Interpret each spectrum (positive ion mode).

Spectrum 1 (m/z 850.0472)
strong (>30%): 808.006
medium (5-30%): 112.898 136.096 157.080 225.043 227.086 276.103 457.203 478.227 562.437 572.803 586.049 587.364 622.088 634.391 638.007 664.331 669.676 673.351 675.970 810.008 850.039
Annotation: Precursor loses C3H6 to 808.006. Small ions: 136.096 C5H14NO3+. Retention time: 2.4 min.

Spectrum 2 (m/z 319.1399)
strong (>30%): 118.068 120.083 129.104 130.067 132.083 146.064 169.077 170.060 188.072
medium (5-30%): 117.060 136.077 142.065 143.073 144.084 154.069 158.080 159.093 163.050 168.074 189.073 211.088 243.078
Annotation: Tentative composition C15H19N4O4+. Confidence 0.58. Retention time: 3.0 min.
Ranked candidates for C15H18N4O4 [M+H]+: NCC(=O)NC(Cc1c[nH]c2ccccc12)C(=O)NCC(=O)O, p=0.07; NCC(=O)NCC(=O)NC(Cc1c[nH]c2ccccc12)C(=O)O, p=0.07; Asn-Trp, NC(=O)CC(N)C(=O)NC(Cc1c[nH]c2ccccc12)C(=O)O, p=0.07; CC(NC(N)=O)C(=O)NC(Cc1c[nH]c2ccccc12)C(=O)O (in silico), p=0.05; not listed, p=0.74
Assigned peaks: 129.104 C6H13N2O+ (loss of C9H6N2O3); 130.067 C9H8N+ (loss of C6H11N3O4); 136.077 C8H10NO+ (loss of C7H9N3O3); 142.065 C10H8N+ (loss of C5H11N3O4); 159.093 C10H11N2+ (loss of C5H8N2O4); 163.050 C8H7N2O2+ (loss of C7H12N2O2); 169.077 C11H9N2+ (loss of C4H10N2O4); 170.060 C11H8NO+ (loss of C4H11N3O3); 188.072 C11H10NO2+ (loss of C4H9N3O2); 211.088 C13H11N2O+ (loss of C2H8N2O3); 243.078 C13H11N2O3+ (loss of C2H8N2O)

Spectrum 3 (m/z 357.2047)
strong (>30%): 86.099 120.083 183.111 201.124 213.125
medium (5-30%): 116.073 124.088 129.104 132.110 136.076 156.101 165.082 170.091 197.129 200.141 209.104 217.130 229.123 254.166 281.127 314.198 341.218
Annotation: Unknown. Retention time: 3.4 min.

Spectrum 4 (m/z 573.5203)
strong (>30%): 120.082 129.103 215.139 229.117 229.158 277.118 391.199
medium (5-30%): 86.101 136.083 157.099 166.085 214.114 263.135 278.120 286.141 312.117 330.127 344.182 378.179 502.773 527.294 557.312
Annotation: Small ions: 120.082 C8H10N+. Retention time: 3.6 min.

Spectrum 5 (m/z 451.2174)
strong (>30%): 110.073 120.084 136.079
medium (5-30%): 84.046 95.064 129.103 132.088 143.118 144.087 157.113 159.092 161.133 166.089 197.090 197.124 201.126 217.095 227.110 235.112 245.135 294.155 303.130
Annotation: Small ions: 84.046 C4H6NO+. Retention time: 3.6 min.

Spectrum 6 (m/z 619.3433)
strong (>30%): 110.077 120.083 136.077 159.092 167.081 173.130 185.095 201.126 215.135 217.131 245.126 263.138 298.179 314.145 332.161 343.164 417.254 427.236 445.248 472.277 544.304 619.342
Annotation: Tentative composition C28H48N6NaO8+. This ion alone may not settle the call. Confidence 0.63. Retention time: 3.8 min.
Assigned peaks: 136.077 C8H10NO+; 544.304 C27H43N3NaO7+ (loss of CH5N3O); 619.342 C28H48N6NaO8+ (precursor)

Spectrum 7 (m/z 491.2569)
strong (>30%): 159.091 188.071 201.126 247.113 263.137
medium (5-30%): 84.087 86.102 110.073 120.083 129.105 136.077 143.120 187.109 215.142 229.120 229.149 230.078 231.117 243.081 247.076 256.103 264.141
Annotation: Ranked ion formulas (unconfirmed): C26H39N2O5S+ (score 0.09, explains 84%). Retention time: 3.8 min.

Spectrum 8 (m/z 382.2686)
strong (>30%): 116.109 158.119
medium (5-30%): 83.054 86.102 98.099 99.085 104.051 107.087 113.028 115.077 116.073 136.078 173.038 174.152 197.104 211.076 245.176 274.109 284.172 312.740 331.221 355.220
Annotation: Small ions: 116.073 C5H10NO2+, 115.077 C6H11O2+, 107.087 C8H11+, 104.051 C7H6N+. Ranked ion formulas (unconfirmed): C20H36N3O4+ (score 0.08, explains 50%). Retention time: 4.1 min.

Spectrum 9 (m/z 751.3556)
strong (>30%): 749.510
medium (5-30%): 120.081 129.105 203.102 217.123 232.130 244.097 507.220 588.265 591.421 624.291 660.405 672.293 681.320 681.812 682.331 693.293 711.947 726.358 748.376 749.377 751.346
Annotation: Small ions: 120.081 C8H10N+. Retention time: 4.2 min.

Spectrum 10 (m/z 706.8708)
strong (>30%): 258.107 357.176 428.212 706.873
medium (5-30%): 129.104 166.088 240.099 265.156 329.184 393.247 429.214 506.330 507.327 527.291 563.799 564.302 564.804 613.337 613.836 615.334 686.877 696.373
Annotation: Small ions: 129.104 C6H13N2O+. Retention time: 4.3 min.

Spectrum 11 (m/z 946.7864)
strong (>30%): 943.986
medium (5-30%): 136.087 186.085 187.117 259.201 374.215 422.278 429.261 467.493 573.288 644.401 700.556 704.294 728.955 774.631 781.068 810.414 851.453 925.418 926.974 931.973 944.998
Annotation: Tentative composition C61H104NO6+. Much of the strong signal is not assigned to this ion. Retention time: 5.6 min.

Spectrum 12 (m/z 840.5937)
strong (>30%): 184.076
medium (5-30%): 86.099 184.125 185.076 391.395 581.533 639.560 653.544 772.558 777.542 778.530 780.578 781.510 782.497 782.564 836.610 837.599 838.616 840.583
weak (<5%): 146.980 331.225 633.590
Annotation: Tentative composition C48H84NNaO7P+. This ion alone may not settle the call. Confidence 0.78. Retention time: 10.7 min.
Assigned peaks: 184.076 C12H10NO+; 633.590 C41H77O4+; 781.510 C45H75NaO7P+ (loss of C3H9N); 840.583 C48H84NNaO7P+ (precursor)

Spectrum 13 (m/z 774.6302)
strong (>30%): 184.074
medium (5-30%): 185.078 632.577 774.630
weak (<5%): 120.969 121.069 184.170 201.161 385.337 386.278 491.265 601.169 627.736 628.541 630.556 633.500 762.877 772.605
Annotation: Probably PC O-36:1, C44H88NO7P, as [M+H]+. Confidence 0.80. Retention time: 11.8 min.
Assigned peaks: 184.074 C5H15NO4P+; 630.556 C37H77NO4P+ (loss of C7H12O3); 632.577 C37H79NO4P+ (loss of C7H10O3)

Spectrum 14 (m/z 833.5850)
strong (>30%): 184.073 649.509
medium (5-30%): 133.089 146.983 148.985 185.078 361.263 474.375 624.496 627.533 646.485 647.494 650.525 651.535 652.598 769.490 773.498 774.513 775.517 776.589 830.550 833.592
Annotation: Tentatively the lipid PC 40:7 (C48H82NO8P, [M+H]+). The selected precursor is its M+1 isotope peak. Confidence 0.64. Retention time: 12.1 min.

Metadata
Organism or sample type: Homo sapiens
MS platform: maXis
Run details: method: Bruker maXis Impact II, C18 reversed-phase LC-MS/MS; clinical group: cystic fibrosis; material: sputum; extract: ethyl acetate and methanol
Data set: Longitudinal CF Sputum Samples
Accession: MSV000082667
